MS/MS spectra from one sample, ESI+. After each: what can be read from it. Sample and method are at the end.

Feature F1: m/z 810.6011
++++ (over 70%): 184.0724 [C5H15NO4P+] / 810.5980 [C46H85NO8P+ (precursor)] | ++ (10 to 30%): 146.9809 / 627.5343 / 808.5824 | + (up to 10%): 86.0955 / 124.9986 / 185.0765 / 264.2688 / 549.4967 / 605.5478 [C39H73O4+] / 625.5161 / 628.5342 [C37H75NO4P+] / 629.5433 / 751.5246 [C43H76O8P+ (loss of C3H9N)] / 752.5319 / 806.5621 / 807.5621
Assignment: C46H85NO8P+; most likely C46H84NO8P as [M+H]+. No structure assigned. Likely class: Glycerophospholipids. Estimated probability 0.90. RT = 11.1 min

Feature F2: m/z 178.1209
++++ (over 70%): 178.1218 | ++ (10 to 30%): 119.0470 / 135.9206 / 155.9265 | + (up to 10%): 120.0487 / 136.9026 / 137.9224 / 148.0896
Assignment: Best ion formula, uncertain: C11H16NO+. This scan alone may not settle the call. RT = 10.9 min

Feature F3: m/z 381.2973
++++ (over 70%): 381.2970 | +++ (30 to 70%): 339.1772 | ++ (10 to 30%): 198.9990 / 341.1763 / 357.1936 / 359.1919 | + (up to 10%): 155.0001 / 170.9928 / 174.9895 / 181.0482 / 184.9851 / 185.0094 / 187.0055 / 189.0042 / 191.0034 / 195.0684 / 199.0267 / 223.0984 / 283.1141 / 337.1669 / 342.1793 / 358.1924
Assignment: Best ion formula, uncertain: C21H42NaO4+. This ion alone may not settle the call. RT = 11.0 min

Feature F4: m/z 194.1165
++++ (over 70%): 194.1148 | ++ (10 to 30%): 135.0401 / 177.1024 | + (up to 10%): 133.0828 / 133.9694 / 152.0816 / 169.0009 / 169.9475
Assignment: Best ion formula, uncertain: C11H16NO2+. RT = 10.8 min

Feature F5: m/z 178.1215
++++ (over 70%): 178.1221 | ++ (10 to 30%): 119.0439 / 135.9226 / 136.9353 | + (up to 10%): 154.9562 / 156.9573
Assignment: Ion formula C11H16NO+; adduct and structure open. This scan alone may not settle the call. RT = 10.9 min

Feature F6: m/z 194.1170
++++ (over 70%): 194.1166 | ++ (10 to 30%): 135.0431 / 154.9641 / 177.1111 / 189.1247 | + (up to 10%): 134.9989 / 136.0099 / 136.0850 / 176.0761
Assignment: Best ion formula, uncertain: C11H16NO2+. RT = 11.0 min

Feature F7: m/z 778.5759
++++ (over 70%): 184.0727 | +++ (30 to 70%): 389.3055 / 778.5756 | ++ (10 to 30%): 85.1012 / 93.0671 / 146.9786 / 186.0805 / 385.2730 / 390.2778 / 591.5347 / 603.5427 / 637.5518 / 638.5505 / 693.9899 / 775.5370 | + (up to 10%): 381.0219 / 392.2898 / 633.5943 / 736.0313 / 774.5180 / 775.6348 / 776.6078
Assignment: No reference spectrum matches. No formula scored well. Losses from the precursor: C2H8NO4P to 637.5518. Fragments with one fitting formula: 85.1012 C6H13+. RT = 11.1 min

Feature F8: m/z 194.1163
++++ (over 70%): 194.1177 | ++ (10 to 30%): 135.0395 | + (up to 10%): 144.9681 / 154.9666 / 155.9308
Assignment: Best ion formula, uncertain: C11H16NO2+. RT = 11.1 min

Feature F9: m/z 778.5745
++++ (over 70%): 184.0714 [C5H15NO4P+] / 778.5726 | +++ (30 to 70%): 389.3041 | ++ (10 to 30%): 146.9788 / 353.3008 [C22H41O3+] / 390.2764 / 591.5485 [C42H71O+] / 603.5343 / 637.5538 [C43H73O3+] / 638.5422 / 638.5693 / 639.5672 [C43H75O3+] / 693.9827 / 775.5581 / 775.6309 / 776.5687 | + (up to 10%): 310.3093 [C20H40NO+] / 415.3232 / 523.2817 / 600.4271 / 604.4600 / 605.5438 [C39H73O4+]
Assignment: Best ion formula, uncertain: C45H81NO7P+. Estimated probability 0.58. RT = 11.1 min

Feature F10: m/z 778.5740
++++ (over 70%): 184.0735 [C12H10NO+] / 778.5728 [C45H81NO7P+ (precursor)] | +++ (30 to 70%): 389.3058 [C28H39N+•] | ++ (10 to 30%): 385.2767 / 390.2737 / 512.3071 [C27H47NO6P+] / 591.5464 / 603.5351 / 637.5660 / 638.5600 [C39H77NO3P+] / 775.5454 / 776.5539 | + (up to 10%): 119.0808 / 121.1003 [C9H13+] / 122.1025 / 146.9782 / 163.9673 / 189.0043 / 420.1834 / 604.5410 / 637.5051 / 775.6176
Assignment: Best ion formula, uncertain: C45H81NO7P+. Likely class: Glycerophospholipids. Estimated probability 0.59. RT = 11.1 min

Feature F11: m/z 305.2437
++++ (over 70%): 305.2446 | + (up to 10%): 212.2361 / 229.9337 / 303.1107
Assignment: Ion formula C18H34NaO2+; adduct and structure open. This ion alone may not settle the call. RT = 11.0 min

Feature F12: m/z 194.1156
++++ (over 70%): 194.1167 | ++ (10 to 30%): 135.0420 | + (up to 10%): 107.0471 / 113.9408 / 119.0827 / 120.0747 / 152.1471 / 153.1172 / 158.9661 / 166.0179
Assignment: Best ion formula, uncertain: C11H16NO2+. This scan alone may not settle the call. RT = 10.9 min

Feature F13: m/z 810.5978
++++ (over 70%): 810.5990 | +++ (30 to 70%): 184.0716 | ++ (10 to 30%): 146.9810 / 627.5319 / 751.5244 / 808.5815 | + (up to 10%): 86.0940 / 185.0765 / 467.2477 / 605.5461 / 606.5500 / 625.5160 / 628.5355 / 629.4720 / 629.5402 / 748.4911 / 749.5062 / 752.5244 / 753.4814 / 753.5211 / 806.5742 / 807.5742
Assignment: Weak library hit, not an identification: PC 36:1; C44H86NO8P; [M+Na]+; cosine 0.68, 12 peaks. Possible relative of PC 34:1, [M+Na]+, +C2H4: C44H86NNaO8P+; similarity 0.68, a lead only. No formula scored well. Losses from the precursor: C3H9N to 751.5244. RT = 11.0 min

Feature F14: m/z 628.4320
++++ (over 70%): 628.4297 [C32H64NNaO7P+ (precursor)] | +++ (30 to 70%): 569.3564 [C29H55NaO7P+ (loss of C3H9N)] | ++ (10 to 30%): 104.1059 [C5H14NO+] | + (up to 10%): 83.0792 / 172.0798 / 178.9827 / 261.1169 / 262.1286 / 333.8274 / 371.1057 / 412.2881 / 437.2992 [C22H46O6P+] / 521.0760 / 527.3845 / 570.3701 / 571.3658 [C29H57NaO7P+ (loss of C3H7N)] / 592.1152 / 625.3028 / 625.3687 / 625.4560 / 625.5191 / 626.4034
Assignment: Lipid LPC 24:1 (C32H64NO7P, [M+Na]+); chains and positions are not fixed. This scan alone may not settle the call. Estimated probability 0.90. RT = 11.1 min

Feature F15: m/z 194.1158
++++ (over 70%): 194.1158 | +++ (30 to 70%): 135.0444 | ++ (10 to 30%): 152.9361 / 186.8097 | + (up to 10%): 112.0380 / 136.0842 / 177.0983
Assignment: Ion formula C11H16NO2+; adduct and structure open. This scan alone may not settle the call. RT = 11.1 min

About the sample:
Organism or sample type: Mus musculus
MS platform: Bruker impact HD (Q-TOF)
Preparation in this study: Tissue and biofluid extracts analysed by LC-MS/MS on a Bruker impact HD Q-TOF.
Time: embryonic day 17.5
Dataset: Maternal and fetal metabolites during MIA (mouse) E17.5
